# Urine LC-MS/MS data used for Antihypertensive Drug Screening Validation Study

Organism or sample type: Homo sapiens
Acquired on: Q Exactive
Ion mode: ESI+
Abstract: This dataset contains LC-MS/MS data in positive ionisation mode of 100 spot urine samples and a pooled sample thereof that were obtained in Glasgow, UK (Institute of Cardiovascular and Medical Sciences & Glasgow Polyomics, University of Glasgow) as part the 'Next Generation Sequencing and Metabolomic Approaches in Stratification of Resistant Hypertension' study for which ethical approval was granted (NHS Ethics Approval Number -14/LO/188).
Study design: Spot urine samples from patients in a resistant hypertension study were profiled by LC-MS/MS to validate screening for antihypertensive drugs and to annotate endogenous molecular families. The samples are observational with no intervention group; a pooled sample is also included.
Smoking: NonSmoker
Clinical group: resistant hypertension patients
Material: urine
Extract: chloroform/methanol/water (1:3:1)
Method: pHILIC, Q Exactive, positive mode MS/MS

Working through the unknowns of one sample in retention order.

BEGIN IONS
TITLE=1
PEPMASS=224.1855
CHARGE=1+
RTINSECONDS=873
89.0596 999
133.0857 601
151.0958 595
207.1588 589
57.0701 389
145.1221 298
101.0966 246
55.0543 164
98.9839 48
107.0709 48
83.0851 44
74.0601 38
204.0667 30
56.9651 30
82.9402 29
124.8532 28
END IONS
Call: Unknown.

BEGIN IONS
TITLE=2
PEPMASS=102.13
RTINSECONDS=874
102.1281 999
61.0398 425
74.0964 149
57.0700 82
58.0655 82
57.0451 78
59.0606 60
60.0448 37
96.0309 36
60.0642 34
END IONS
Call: Small ions: 58.0655 C3H8N+.

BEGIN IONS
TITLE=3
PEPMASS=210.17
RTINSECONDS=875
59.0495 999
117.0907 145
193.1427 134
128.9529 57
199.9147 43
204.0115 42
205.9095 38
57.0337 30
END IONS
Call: Not annotated.

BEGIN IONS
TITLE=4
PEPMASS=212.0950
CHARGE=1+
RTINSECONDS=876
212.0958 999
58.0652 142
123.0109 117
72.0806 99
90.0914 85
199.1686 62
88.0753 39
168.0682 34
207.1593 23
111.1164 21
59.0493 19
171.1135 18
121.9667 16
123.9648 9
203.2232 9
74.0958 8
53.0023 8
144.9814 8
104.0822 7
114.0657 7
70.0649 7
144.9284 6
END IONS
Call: Small ions: 90.0914 C4H12NO+, 88.0753 C4H10NO+, 72.0806 C4H10N+, 59.0493 C3H7O+, 58.0652 C3H8N+.

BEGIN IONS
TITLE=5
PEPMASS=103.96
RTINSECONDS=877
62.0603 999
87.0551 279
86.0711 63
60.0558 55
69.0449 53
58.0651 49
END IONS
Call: Unknown.

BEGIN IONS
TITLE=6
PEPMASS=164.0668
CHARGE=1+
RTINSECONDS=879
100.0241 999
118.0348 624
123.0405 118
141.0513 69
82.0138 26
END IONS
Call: Probably not a sample metabolite as such: magnesium adduct ion, MgC6H10N3O+.

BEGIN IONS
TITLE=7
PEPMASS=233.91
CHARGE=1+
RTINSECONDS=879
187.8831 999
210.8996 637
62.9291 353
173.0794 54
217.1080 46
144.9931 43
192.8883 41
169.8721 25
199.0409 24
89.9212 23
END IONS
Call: Reads as inorganic or metal-containing ion.

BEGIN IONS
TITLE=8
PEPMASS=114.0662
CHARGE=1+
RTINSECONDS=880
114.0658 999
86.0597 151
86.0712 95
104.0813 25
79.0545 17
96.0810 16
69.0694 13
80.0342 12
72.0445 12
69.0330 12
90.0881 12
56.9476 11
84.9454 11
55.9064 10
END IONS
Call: Small ions: 86.0712 C3H8N3+, 86.0597 C4H8NO+, 72.0445 C3H6NO+, 69.0694 C5H9+.

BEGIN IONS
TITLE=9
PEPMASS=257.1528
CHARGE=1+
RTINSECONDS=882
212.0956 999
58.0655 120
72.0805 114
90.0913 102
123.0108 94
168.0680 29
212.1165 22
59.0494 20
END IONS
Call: Small ions: 90.0913 C4H12NO+, 72.0805 C4H10N+, 58.0655 C3H8N+.

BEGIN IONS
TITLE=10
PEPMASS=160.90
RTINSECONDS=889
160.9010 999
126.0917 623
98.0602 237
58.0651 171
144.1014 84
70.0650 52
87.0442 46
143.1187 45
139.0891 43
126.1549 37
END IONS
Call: Not annotated.

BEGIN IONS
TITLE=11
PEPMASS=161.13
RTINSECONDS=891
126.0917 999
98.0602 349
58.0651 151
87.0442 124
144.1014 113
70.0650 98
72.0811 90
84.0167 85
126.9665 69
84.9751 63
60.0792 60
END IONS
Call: Small ions: 87.0442 C4H7O2+, 72.0811 C4H10N+, 70.0650 C4H8N+, 58.0651 C3H8N+.

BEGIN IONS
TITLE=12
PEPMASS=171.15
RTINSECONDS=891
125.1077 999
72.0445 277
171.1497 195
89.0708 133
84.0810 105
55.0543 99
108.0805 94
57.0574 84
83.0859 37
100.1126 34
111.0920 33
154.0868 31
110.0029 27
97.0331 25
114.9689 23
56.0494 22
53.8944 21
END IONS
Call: Small ions: 125.1077 C7H13N2+, 89.0708 C3H9N2O+, 84.0810 C5H10N+, 72.0445 C3H6NO+, 55.0543 C4H7+.

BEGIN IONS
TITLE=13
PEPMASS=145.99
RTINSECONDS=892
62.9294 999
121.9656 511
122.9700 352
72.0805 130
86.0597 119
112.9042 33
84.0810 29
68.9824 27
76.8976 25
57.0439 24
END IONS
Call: Reads as inorganic or metal-containing ion.

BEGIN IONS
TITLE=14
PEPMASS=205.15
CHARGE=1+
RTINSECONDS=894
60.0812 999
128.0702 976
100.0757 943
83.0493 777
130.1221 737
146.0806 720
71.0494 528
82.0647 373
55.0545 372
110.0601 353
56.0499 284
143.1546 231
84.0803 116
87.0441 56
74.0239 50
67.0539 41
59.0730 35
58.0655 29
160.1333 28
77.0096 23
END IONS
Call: Small ions: 143.1546 C8H19N2+, 60.0812 C3H10N+, 56.0499 C3H6N+.

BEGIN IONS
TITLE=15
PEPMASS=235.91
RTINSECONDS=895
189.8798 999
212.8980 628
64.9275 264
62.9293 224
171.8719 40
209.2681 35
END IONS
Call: Reads as inorganic or metal-containing ion.

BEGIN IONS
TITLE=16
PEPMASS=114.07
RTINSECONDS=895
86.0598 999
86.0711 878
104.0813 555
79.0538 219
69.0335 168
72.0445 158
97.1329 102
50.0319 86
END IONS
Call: Unknown.

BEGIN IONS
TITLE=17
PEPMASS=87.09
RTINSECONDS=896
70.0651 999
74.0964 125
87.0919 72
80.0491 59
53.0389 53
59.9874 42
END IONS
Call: Small ions: 70.0651 C4H8N+. Often a marker: 70.0651 (proline immonium); isomers are possible.

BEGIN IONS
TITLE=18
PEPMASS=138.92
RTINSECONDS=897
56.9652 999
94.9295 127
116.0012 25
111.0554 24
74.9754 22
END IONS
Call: Reads as inorganic or metal-containing ion.

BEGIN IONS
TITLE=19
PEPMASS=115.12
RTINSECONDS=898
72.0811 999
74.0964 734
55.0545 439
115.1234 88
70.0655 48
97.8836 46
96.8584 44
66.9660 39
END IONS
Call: No confident match or formula.

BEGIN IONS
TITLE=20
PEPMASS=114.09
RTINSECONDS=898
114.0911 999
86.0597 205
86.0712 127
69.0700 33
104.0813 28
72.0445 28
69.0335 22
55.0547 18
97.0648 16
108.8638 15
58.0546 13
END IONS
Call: Small ions: 97.0648 C6H9O+, 86.0712 C3H8N3+, 86.0597 C4H8NO+, 72.0445 C3H6NO+, 69.0700 C5H9+, 69.0335 C4H5O+, 55.0547 C4H7+.

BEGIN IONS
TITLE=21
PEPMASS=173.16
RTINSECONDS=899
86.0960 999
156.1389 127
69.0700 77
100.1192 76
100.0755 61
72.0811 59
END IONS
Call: Unknown.

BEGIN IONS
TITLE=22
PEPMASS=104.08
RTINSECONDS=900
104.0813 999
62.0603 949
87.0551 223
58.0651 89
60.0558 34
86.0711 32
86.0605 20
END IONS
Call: Small ions: 87.0551 C3H7N2O+, 58.0651 C3H8N+.
